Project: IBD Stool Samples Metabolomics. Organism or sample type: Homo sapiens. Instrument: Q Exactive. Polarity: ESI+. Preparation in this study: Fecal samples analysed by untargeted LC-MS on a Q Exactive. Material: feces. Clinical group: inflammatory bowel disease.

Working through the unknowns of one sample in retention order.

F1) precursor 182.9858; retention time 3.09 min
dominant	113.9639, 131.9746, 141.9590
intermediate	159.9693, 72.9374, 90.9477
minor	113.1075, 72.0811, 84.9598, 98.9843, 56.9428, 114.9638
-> Reads as inorganic or metal-containing ion.

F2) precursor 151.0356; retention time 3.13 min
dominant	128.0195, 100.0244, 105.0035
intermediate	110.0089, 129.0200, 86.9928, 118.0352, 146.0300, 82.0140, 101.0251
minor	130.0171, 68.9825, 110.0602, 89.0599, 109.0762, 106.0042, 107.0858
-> Probably not a sample metabolite as such: magnesium adduct ion, MgC5H7N2O2+.

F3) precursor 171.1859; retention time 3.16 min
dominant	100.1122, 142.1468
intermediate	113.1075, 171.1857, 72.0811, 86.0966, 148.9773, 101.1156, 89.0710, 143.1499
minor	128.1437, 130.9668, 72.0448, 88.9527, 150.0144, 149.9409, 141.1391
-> Likely formula C10H22N2 ([M+H]+, ion C10H23N2+).
Candidates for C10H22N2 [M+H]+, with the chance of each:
- N,N,N',N'-tetraethylethene-1,2-diamine, CCN(C=CN(CC)CC)CC (0.17)
- not listed (0.83)
Annotated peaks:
- m/z 72.0811 C4H10N+ (C6H13N lost)
- m/z 86.0966 C5H12N+ (C5H11N lost)
- m/z 100.1122 C6H14N+ (C4H9N lost)
- m/z 113.1075 C6H13N2+ (C4H10 lost)
- m/z 128.1437 C8H18N+ (C2H5N lost)
- m/z 171.1857 precursor

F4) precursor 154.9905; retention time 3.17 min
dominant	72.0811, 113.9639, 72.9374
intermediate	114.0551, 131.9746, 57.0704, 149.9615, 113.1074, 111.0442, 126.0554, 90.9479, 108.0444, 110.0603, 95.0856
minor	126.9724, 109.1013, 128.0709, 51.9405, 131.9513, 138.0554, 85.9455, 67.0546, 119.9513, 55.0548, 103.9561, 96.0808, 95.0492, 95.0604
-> Probably not a sample metabolite as such: iron adduct ion, FeC4H7N2O+.

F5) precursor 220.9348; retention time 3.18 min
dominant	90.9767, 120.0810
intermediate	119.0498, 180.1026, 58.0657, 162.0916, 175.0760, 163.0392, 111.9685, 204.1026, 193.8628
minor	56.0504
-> Reads as inorganic or metal-containing ion. A better scan would help confirm this.

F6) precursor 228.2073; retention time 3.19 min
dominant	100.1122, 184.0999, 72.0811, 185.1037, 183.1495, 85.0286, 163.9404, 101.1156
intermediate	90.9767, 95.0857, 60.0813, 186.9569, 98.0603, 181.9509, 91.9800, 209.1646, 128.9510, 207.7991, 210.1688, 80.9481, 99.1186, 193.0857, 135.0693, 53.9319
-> Best ion formula, uncertain: C12H26N3O+. This spectrum alone may not be enough to confirm it.

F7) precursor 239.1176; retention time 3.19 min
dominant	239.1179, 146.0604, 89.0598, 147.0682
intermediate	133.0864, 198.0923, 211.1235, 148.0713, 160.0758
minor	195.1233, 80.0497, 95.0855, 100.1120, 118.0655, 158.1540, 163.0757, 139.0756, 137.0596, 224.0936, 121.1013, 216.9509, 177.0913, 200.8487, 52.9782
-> Likely formula C15H14N2O ([M+H]+, ion C15H15N2O+). A better scan would help confirm this.
Candidates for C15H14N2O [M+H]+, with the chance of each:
- 1-methyl-3-(pyridin-4-ylmethyl)-3H-indol-2-one, CN1C(=O)C(Cc2ccncc2)c2ccccc21 (0.09)
- 1-methyl-3-(pyridin-3-ylmethyl)-3H-indol-2-one, CN1C(=O)C(Cc2cccnc2)c2ccccc21 (0.03)
- not listed (0.88)
Annotated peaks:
- m/z 80.0497 C5H6N+
- m/z 95.0855 C7H11+
- m/z 118.0655 C8H8N+
- m/z 146.0604 C9H8NO+ (C6H7N lost)
- m/z 147.0682 C9H9NO+•
- m/z 160.0758 C10H10NO+ (C5H5N lost)
- m/z 198.0923 C13H12NO+ (C2H3N lost)
- m/z 211.1235 C14H15N2+ (CO lost)
- m/z 239.1179 precursor

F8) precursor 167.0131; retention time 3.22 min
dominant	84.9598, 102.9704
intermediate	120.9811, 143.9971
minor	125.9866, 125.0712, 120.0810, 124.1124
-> Reads as inorganic or metal-containing ion.

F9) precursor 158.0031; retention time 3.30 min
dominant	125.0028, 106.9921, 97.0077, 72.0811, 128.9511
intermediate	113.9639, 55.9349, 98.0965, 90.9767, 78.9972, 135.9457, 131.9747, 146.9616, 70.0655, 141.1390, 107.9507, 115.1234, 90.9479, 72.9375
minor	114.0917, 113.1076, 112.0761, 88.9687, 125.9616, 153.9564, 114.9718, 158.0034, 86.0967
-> No formula scored well. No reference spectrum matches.

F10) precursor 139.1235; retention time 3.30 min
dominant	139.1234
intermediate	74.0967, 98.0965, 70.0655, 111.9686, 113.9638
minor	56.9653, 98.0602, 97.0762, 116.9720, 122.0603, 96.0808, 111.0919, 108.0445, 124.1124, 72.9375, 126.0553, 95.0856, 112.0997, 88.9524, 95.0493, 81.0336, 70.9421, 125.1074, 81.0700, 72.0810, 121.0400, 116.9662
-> Best ion formula, uncertain: C8H15N2+. This spectrum alone may not be enough to confirm it.
Annotated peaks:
- m/z 70.0655 C4H8N+ (C4H7N lost)
- m/z 72.0810 C4H10N+ (C4H5N lost)
- m/z 74.0967 C4H12N+ (C4H3N lost)
- m/z 81.0700 C6H9+ (C2H6N2 lost)
- m/z 95.0856 C7H11+ (CH4N2 lost)
- m/z 96.0808 C6H10N+ (C2H5N lost)
- m/z 97.0762 C5H9N2+ (C3H6 lost)
- m/z 98.0965 C6H12N+ (C2H3N lost)
- m/z 111.0919 C6H11N2+ (C2H4 lost)
- m/z 125.1074 C7H13N2+ (CH2 lost)
- m/z 139.1234 precursor

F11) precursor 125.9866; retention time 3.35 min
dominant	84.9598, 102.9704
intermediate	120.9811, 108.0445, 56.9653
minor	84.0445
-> Probably not a sample metabolite as such: calcium adduct ion, CaC3H4NO2+.

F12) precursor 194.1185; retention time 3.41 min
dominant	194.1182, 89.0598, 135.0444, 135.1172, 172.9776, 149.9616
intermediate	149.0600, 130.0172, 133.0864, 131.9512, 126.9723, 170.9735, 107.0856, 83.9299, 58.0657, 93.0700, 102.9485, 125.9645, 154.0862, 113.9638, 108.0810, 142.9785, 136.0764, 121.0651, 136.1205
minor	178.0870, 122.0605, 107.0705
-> Best ion formula, uncertain: C11H16NO2+. A better scan would help confirm this.
Annotated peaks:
- m/z 58.0657 C3H8N+
- m/z 93.0700 C7H9+
- m/z 107.0856 C8H11+ (C3H5NO2 lost)
- m/z 108.0810 C7H10N+ (C4H6O2 lost)
- m/z 121.0651 C8H9O+ (C3H7NO lost)
- m/z 122.0605 C7H8NO+ (C4H8O lost)
- m/z 135.0444 C8H7O2+ (C3H9N lost)
- m/z 135.1172 C10H15+ (CHNO2 lost)
- m/z 136.0764 C8H10NO+ (C3H6O lost)
- m/z 149.0600 C9H9O2+ (C2H7N lost)
- m/z 154.0862 C8H12NO2+ (C3H4 lost)
- m/z 178.0870 C10H12NO2+ (CH4 lost)
- m/z 194.1182 precursor

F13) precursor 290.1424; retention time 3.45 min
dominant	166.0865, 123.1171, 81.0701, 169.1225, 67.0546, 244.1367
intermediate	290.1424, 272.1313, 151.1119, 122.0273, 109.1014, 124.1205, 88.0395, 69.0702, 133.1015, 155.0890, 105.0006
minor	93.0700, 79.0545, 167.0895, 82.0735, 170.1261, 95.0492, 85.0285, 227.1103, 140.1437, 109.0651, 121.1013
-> Likely formula C13H23NO4S ([M+H]+, ion C13H24NO4S+).
Annotated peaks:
- m/z 67.0546 C5H7+
- m/z 69.0702 C5H9+
- m/z 79.0545 C6H7+
- m/z 81.0701 C6H9+
- m/z 88.0395 C3H6NO2+
- m/z 93.0700 C7H9+
- m/z 95.0492 C6H7O+
- m/z 105.0006 C3H5O2S+
- m/z 109.1014 C8H13+
- m/z 122.0273 C3H8NO2S+
- m/z 123.1171 C9H15+
- m/z 133.1015 C10H13+
- m/z 151.1119 C10H15O+
- m/z 155.0890 C9H15S+
- m/z 166.0865 C9H12NO2+
- m/z 169.1225 C10H17O2+
- m/z 244.1367 C12H22NO2S+ (CH2O2 lost)
- m/z 272.1313 C13H22NO3S+ (H2O lost)
- m/z 290.1424 precursor

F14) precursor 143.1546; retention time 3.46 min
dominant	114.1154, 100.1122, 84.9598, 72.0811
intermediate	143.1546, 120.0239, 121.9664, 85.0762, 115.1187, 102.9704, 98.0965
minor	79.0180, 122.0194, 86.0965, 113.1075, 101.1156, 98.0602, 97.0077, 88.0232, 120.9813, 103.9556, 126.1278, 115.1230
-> Likely formula C8H18N2 ([M+H]+, ion C8H19N2+).
Annotated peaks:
- m/z 72.0811 C4H10N+ (C4H9N lost)
- m/z 85.0762 C4H9N2+ (C4H10 lost)
- m/z 98.0965 C6H12N+ (C2H7N lost)
- m/z 100.1122 C6H14N+ (C2H5N lost)
- m/z 143.1546 precursor

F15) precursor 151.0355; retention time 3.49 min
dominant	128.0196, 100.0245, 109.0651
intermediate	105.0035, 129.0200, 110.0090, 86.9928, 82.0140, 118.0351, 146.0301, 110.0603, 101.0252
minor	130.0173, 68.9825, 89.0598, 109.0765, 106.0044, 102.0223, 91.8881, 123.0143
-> Probably not a sample metabolite as such: magnesium adduct ion, MgC5H7N2O2+.

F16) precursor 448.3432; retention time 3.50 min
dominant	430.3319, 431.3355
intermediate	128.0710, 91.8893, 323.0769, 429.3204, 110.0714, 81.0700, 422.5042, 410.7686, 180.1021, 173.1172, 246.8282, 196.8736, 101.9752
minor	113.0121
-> The ion is C27H46NO4+. A better scan would help confirm this.
Annotated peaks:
- m/z 81.0700 C6H9+
- m/z 128.0710 C6H10NO2+
- m/z 173.1172 C9H17O3+
- m/z 180.1021 C10H14NO2+
- m/z 430.3319 C27H44NO3+ (H2O lost)

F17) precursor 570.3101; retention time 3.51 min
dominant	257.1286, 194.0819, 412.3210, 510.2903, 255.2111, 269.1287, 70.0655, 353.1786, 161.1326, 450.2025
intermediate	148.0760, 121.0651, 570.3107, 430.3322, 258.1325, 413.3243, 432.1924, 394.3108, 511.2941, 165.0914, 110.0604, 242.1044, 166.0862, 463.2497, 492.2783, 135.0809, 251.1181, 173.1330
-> Likely formula C29H47NO8S ([M+H]+, ion C29H48NO8S+). A better scan would help confirm this.
Annotated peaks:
- m/z 70.0655 C4H8N+
- m/z 110.0604 C6H8NO+
- m/z 121.0651 C8H9O+
- m/z 135.0809 C9H11O+
- m/z 148.0760 C9H10NO+
- m/z 161.1326 C12H17+
- m/z 165.0914 C10H13O2+
- m/z 166.0862 C9H12NO2+
- m/z 173.1330 C13H17+
- m/z 194.0819 C10H12NO3+
- m/z 255.2111 C19H27+
- m/z 353.1786 C19H29O4S+
- m/z 394.3108 C27H40NO+
- m/z 412.3210 C27H42NO2+
- m/z 430.3322 C27H44NO3+
- m/z 492.2783 C27H42NO5S+ (C2H6O3 lost)
- m/z 510.2903 C27H44NO6S+ (C2H4O2 lost)
- m/z 570.3107 precursor

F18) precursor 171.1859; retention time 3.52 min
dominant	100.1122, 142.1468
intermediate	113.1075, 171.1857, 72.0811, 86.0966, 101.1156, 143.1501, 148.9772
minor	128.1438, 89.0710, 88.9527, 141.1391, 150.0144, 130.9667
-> Likely formula C10H22N2 ([M+H]+, ion C10H23N2+).
Candidates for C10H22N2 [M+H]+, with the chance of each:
- N,N,N',N'-tetraethylethene-1,2-diamine, CCN(C=CN(CC)CC)CC (0.17)
- not listed (0.83)
Annotated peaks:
- m/z 72.0811 C4H10N+ (C6H13N lost)
- m/z 86.0966 C5H12N+ (C5H11N lost)
- m/z 100.1122 C6H14N+ (C4H9N lost)
- m/z 113.1075 C6H13N2+ (C4H10 lost)
- m/z 128.1438 C8H18N+ (C2H5N lost)
- m/z 171.1857 precursor

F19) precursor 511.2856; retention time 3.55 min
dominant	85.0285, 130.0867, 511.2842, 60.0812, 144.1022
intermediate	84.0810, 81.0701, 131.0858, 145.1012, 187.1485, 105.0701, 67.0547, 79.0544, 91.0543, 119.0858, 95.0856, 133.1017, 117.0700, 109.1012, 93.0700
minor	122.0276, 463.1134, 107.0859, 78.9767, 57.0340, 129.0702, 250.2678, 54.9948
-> By mass alone: 145.1012 C11H13+, 144.1022 C7H14NO2+, 133.1017 C10H13+, 131.0858 C10H11+, 130.0867 C6H12NO2+, 119.0858 C9H11+, 117.0700 C9H9+, 109.1012 C8H13+, 105.0701 C8H9+, 95.0856 C7H11+, 93.0700 C7H9+, 91.0543 C7H7+, 85.0285 C4H5O2+, 84.0810 C5H10N+, 81.0701 C6H9+, 79.0544 C6H7+, 67.0547 C5H7+, 60.0812 C3H10N+. Possible markers: 85.0285 (the acylcarnitine marker). Formula candidates: C22H43N2O11+ 0.11. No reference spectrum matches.
